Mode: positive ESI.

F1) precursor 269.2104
86.091 7
91.054 8 C7H7+
95.086 14 C7H11+
99.082 12 C6H11O+
107.093 10
109.097 9
113.082 9
113.096 7 C7H13O+
121.068 7
123.102 7
166.150 7
171.070 7
186.176 7
188.142 8
195.145 10
196.134 9
205.199 42
206.174 9
211.151 8
215.128 15
215.174 15
231.178 8
233.185 18
250.149 7
251.143 7
251.198 100 C16H27O2+ loss of H2O
252.206 18
269.212 43 C16H29O3+ precursor
Annotation: Best ion formula, uncertain: C16H29O3+. tR 4.3 min.

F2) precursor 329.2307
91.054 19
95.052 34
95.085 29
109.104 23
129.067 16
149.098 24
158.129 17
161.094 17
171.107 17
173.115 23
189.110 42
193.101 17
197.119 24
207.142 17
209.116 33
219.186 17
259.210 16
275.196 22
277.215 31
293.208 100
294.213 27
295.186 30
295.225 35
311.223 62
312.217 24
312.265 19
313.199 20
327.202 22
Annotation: Best ion formula, uncertain: C18H33O5+. tR 4.5 min.

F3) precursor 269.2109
85.061 5
95.084 17 C7H11+
97.099 5
101.063 5
109.102 12 C8H13+
121.110 5
123.117 13 C9H15+
133.107 7
136.125 6
137.099 9
149.062 13
149.137 4
173.099 7
179.105 5
179.150 9
180.117 6
181.122 7 C11H17O2+ loss of C5H12O
181.153 5
185.146 5
211.087 7
233.192 19 C16H25O+ loss of 2 H2O
237.178 5
238.210 4
251.199 100 C16H27O2+ loss of H2O
252.205 33
253.133 10
267.164 6
269.211 18 C16H29O3+ precursor
Annotation: C16H29O3+; most likely C16H28O3 as [M+H]+. No structure assigned. tR 4.2 min.
Chance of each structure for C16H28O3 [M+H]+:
0.20 NP45, CC1(C)CCCC2(C)C1CCC(C)(O)C2CC(=O)O
0.80 none of these

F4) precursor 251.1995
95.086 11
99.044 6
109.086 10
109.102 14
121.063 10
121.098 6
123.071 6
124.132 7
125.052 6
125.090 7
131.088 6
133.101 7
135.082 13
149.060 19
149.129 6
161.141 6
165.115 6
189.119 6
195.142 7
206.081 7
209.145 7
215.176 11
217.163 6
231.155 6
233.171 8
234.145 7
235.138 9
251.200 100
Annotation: Best ion formula, uncertain: C16H27O2+. tR 4.2 min.

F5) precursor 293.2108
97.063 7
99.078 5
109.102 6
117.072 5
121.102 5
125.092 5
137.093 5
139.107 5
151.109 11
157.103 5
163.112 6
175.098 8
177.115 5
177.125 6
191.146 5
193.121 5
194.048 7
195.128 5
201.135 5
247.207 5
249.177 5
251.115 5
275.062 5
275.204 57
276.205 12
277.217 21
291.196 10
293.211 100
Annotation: The ion is C18H29O3+. tR 4.3 min.

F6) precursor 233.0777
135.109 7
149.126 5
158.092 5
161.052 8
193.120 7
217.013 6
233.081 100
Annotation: Best ion formula, uncertain: C11H14NaO4+. Another ion of the same compound would help confirm this. tR 4.5 min.

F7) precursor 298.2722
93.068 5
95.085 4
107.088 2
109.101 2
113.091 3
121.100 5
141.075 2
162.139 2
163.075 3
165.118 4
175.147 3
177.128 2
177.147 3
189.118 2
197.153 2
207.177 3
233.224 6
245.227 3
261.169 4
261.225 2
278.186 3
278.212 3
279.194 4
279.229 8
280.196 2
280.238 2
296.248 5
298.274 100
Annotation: Best ion formula, uncertain: C18H36NO2+. tR 4.5 min.

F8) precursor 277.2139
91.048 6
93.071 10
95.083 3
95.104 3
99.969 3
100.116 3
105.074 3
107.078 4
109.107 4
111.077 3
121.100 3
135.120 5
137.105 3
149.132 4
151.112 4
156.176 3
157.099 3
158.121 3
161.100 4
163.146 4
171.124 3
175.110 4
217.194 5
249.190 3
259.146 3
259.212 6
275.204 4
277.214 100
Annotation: Best ion formula, uncertain: C18H29O2+. This scan alone may not settle the call. tR 4.4 min.

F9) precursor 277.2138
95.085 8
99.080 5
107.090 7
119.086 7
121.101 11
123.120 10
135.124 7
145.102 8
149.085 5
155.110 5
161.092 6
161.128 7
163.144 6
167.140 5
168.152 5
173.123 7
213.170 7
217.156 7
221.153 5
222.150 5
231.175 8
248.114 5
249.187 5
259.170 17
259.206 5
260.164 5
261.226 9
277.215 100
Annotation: Best ion formula, uncertain: C18H29O2+. This scan alone may not settle the call. tR 4.5 min.

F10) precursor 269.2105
94.071 4
107.087 4
109.068 5
109.099 7
118.054 4
119.084 4 C9H11+
121.102 5 C9H13+
123.120 4
133.087 4
135.116 4 C10H15+
139.112 5 C9H15O+
146.068 4
149.130 7
151.115 7
151.161 4
171.110 4
173.133 4 C13H17+ loss of C3H12O3
181.100 4
189.112 8
190.113 4
215.169 5
234.185 5
251.108 4
251.155 5
251.199 100 C16H27O2+ loss of H2O
252.203 19
253.058 4
269.207 24
Annotation: Best ion formula, uncertain: C16H29O3+. tR 4.3 min.
Chance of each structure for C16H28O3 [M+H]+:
0.15 NP45, CC1(C)CCCC2(C)C1CCC(C)(O)C2CC(=O)O
0.85 none of these

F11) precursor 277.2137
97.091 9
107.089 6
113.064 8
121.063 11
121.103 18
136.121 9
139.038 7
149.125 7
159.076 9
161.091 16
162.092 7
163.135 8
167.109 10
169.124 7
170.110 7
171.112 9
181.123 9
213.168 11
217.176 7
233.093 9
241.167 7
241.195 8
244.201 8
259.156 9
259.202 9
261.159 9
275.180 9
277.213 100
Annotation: Best ion formula, uncertain: C18H29O2+. This scan alone may not settle the call. tR 4.5 min.

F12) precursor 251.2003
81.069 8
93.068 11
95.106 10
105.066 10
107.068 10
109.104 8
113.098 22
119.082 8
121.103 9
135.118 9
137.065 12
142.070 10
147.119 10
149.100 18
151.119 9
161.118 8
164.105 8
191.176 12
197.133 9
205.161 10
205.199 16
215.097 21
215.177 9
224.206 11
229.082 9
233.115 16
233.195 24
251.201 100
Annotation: Best ion formula, uncertain: C16H27O2+. tR 4.4 min.

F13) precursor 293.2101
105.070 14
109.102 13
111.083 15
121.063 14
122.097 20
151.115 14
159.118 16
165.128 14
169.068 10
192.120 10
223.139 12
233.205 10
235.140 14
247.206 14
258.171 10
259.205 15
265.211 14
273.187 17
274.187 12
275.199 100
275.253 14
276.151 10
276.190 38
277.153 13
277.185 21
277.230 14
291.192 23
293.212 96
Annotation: Best ion formula, uncertain: C18H29O3+. tR 4.3 min.

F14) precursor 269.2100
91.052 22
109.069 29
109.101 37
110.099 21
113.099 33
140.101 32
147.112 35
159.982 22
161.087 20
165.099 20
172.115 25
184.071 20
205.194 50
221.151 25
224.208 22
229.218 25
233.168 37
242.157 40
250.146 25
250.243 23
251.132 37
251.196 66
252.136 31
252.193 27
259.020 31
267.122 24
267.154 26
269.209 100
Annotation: Losses from the precursor: CH2O2 + H2O to 205.194. Formula: undetermined. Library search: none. tR 4.5 min.

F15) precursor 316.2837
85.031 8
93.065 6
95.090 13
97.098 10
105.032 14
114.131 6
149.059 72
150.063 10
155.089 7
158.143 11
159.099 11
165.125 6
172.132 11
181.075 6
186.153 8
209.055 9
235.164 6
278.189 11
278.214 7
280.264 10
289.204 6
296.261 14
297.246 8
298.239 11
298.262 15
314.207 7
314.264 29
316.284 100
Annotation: Best ion formula, uncertain: C18H38NO3+. tR 4.3 min.

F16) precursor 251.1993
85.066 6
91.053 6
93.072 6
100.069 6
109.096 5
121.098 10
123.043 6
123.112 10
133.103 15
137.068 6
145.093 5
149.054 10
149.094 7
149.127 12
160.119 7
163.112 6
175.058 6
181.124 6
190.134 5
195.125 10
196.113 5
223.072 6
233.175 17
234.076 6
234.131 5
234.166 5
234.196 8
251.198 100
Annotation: Best ion formula, uncertain: C16H27O2+. This scan alone may not settle the call. tR 4.3 min.

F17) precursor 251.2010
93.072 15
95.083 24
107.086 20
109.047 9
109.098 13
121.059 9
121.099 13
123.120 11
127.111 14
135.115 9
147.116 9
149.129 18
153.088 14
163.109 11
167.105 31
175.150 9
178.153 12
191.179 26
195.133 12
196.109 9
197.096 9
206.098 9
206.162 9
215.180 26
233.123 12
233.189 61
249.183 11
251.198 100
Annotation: The ion is C16H27O2+. tR 4.5 min.

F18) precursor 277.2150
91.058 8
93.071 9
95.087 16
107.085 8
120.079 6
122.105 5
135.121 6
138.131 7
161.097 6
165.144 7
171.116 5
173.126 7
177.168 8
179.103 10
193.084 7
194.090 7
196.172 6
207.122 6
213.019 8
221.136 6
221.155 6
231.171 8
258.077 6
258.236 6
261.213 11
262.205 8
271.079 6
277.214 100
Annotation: Best ion formula, uncertain: C18H29O2+. This scan alone may not settle the call. tR 4.4 min.

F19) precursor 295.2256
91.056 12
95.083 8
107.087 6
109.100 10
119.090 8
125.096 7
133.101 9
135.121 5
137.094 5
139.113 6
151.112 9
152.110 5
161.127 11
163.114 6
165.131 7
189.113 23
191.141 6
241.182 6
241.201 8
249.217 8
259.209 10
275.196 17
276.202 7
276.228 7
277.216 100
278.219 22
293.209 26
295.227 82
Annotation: C18H31O3+; most likely C18H30O3 as [M+H]+. No structure assigned. tR 4.2 min.

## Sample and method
Sample origin: Homo sapiens
Acquired on: maXis
Method: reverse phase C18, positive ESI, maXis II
Clinical group: deceased
Material: skin swab
Treatment: decomposition of donor body outdoors
Extract: 80% methanol
Title: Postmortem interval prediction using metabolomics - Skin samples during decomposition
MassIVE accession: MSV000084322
